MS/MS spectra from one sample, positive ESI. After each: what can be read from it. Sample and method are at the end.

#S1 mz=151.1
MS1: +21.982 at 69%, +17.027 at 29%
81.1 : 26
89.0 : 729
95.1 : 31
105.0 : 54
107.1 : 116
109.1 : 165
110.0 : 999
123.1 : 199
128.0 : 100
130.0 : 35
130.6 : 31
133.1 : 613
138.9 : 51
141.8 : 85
Ion formula probably C6H15O4+. The call may need more than this one scan. RT 23.1 min. Energy setting: 35.

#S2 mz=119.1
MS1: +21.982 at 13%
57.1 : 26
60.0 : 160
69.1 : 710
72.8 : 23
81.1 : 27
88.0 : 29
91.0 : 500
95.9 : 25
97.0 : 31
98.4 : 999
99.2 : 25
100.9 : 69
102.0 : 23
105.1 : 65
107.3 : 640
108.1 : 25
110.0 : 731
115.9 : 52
Ion formula probably C6H15O2+. The call may need more than this one scan. RT 23.2 min. Energy setting: 35.

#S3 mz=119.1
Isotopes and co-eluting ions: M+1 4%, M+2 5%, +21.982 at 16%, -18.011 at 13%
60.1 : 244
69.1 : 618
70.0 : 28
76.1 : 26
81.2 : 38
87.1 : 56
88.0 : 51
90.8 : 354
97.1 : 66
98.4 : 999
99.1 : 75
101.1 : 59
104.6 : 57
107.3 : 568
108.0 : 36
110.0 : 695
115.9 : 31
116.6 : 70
Ion formula probably C6H15O2+. The call may need more than this one scan. RT 23.2 min. Energy setting: 35.

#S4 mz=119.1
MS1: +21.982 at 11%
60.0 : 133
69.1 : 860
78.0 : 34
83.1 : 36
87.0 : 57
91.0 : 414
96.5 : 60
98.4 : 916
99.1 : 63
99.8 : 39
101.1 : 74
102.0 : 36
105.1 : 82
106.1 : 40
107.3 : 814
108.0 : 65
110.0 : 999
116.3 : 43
Ion formula probably C6H15O2+. The call may need more than this one scan. RT 23.3 min. Energy setting: 35.

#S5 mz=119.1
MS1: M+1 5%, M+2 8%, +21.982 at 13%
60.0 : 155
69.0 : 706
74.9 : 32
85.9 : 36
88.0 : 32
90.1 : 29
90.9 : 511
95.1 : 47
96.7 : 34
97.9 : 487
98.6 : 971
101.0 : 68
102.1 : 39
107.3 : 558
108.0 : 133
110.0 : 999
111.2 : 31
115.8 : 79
Ion formula probably C6H15O2+. The call may need more than this one scan. RT 23.4 min. Energy setting: 35.

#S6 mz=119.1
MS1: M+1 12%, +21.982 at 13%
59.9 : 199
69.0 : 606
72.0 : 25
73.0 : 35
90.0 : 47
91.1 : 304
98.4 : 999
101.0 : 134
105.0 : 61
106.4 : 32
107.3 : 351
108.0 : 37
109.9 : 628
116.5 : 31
Ion formula probably C6H15O2+. The call may need more than this one scan. RT 23.4 min. Energy setting: 35.

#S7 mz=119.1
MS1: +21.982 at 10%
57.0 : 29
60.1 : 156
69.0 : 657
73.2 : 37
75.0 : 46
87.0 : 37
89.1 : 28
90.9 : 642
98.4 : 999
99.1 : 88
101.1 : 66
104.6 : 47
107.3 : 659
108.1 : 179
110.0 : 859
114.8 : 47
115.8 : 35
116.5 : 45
Ion formula probably C6H15O2+. The call may need more than this one scan. RT 23.5 min. Energy setting: 35.

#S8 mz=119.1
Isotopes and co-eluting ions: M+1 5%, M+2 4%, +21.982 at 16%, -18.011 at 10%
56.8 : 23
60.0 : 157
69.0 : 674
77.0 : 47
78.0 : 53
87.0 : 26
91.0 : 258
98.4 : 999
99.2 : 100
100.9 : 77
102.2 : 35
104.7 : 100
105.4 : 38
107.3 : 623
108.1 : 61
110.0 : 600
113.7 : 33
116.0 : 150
Ion formula probably C6H15O2+. The call may need more than this one scan. RT 23.5 min. Energy setting: 35.

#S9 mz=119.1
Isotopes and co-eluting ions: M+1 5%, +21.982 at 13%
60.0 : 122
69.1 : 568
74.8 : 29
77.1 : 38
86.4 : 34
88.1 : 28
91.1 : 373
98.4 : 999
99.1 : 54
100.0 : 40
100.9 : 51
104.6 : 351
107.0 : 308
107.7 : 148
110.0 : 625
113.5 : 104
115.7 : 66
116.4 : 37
Ion formula probably C6H15O2+. The call may need more than this one scan. RT 23.6 min. Energy setting: 35.

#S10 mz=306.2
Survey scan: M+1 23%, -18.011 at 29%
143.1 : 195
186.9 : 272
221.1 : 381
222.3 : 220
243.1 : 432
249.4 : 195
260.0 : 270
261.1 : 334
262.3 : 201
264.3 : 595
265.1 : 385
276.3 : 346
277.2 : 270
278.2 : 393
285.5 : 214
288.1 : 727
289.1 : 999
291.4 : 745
Ion formula probably C14H28NO6+. The call may need more than this one scan. RT 23.9 min. Energy setting: 35.

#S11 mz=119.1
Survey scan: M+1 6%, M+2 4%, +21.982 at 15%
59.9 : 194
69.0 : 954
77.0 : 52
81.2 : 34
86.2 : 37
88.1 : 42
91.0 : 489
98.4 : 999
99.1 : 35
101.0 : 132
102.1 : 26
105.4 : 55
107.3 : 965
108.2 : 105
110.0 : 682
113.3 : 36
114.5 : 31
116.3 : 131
Ion formula probably C6H15O2+. The call may need more than this one scan. RT 23.9 min. Energy setting: 35.

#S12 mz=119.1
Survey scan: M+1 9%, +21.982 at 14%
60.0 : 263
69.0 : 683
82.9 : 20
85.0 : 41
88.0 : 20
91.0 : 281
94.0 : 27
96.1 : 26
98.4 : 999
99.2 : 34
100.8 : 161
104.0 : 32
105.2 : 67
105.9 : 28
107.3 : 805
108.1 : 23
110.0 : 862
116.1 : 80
Ion formula probably C6H15O2+. The call may need more than this one scan. RT 24.0 min. Energy setting: 35.

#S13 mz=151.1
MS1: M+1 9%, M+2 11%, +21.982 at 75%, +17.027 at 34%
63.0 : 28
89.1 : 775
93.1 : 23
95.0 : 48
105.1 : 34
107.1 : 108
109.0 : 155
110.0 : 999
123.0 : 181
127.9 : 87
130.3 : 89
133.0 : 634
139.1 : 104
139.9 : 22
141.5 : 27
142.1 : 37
Ion formula probably C6H15O4+. The call may need more than this one scan. RT 24.0 min. Energy setting: 35.

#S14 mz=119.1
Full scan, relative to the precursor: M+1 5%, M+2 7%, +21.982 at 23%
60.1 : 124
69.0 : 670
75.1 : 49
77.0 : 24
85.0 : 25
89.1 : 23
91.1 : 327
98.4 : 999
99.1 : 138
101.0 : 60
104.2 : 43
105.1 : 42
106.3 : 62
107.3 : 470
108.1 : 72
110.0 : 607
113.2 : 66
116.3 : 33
Ion formula probably C6H15O2+. The call may need more than this one scan. RT 24.0 min. Energy setting: 35.

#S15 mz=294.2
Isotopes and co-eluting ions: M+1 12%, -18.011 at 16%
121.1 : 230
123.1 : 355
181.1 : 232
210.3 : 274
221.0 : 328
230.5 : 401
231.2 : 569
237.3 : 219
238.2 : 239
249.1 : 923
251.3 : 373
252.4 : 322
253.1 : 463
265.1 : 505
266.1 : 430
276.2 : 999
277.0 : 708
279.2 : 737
Ion formula probably C13H28NO6+. The call may need more than this one scan. RT 24.1 min. Energy setting: 35.

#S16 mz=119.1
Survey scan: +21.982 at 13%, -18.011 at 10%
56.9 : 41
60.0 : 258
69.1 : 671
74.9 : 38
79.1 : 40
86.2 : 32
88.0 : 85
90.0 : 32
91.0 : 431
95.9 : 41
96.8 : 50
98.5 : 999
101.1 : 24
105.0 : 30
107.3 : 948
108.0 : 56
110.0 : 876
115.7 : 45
Ion formula probably C6H15O2+. The call may need more than this one scan. RT 24.1 min. Energy setting: 35.

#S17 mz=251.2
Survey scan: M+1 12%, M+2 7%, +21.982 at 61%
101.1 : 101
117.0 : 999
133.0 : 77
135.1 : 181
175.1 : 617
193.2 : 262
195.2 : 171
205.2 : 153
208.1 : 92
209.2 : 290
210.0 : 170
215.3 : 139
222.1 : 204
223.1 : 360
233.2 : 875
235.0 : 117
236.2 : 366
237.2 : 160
Ion formula probably C12H27O5+. The call may need more than this one scan. RT 24.2 min. Energy setting: 35.

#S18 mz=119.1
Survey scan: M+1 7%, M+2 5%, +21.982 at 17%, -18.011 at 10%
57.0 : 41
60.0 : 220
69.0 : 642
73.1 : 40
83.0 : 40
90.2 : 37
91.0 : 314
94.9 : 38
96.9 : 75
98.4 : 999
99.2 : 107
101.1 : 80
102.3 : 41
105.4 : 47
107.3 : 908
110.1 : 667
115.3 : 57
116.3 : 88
Ion formula probably C6H15O2+. The call may need more than this one scan. RT 24.2 min. Energy setting: 35.

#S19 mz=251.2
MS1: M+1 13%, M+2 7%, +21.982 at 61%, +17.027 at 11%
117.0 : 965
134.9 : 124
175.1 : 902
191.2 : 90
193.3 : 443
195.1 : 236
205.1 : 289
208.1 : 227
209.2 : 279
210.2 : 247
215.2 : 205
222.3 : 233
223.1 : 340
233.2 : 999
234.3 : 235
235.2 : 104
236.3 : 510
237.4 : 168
Ion formula probably C12H27O5+. The call may need more than this one scan. RT 24.2 min. Energy setting: 35.

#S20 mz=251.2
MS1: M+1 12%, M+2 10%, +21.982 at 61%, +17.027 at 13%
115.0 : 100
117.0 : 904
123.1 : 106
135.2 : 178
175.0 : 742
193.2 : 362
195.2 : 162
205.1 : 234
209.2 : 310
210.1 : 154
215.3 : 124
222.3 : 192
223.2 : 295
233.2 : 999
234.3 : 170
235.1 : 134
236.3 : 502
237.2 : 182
Ion formula probably C12H27O5+. The call may need more than this one scan. RT 24.3 min. Energy setting: 35.

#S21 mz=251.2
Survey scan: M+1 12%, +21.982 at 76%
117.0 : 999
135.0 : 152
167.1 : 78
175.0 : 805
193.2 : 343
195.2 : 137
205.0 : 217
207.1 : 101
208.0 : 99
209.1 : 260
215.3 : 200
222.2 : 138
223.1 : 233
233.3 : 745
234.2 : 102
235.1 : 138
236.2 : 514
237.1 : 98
Ion formula probably C12H27O5+. The call may need more than this one scan. RT 24.3 min. Energy setting: 35.

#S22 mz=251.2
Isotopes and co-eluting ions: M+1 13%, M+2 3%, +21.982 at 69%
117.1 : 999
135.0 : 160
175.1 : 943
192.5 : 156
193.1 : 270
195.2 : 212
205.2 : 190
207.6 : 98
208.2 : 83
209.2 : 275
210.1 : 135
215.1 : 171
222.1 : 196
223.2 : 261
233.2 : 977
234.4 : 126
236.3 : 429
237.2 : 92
Ion formula probably C12H27O5+. The call may need more than this one scan. RT 24.4 min. Energy setting: 35.

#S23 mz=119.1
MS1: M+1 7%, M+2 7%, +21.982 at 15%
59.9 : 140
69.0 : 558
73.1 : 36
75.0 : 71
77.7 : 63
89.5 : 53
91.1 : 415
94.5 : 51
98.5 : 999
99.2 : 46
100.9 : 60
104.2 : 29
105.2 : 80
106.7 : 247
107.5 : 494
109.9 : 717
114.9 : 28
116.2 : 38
Ion formula probably C6H15O2+. The call may need more than this one scan. RT 24.4 min. Energy setting: 35.

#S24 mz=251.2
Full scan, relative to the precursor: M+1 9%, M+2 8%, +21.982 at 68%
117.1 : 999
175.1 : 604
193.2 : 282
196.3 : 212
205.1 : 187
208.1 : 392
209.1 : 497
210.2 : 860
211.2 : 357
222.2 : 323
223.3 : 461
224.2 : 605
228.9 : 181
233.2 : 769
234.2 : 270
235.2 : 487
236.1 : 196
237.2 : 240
Ion formula probably C12H27O5+. The call may need more than this one scan. RT 24.4 min. Energy setting: 35.

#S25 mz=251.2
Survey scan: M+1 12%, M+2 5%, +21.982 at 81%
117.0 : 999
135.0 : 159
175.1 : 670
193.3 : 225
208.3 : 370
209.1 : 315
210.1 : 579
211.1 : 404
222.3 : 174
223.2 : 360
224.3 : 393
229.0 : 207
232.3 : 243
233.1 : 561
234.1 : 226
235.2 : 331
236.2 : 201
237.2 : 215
Ion formula probably C12H27O5+. The call may need more than this one scan. RT 24.4 min. Energy setting: 35.

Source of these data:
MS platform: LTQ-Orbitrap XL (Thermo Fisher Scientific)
Sample: blank injection
Data set: Medicago truncatula shoot metabolite analysis using stable isotopes
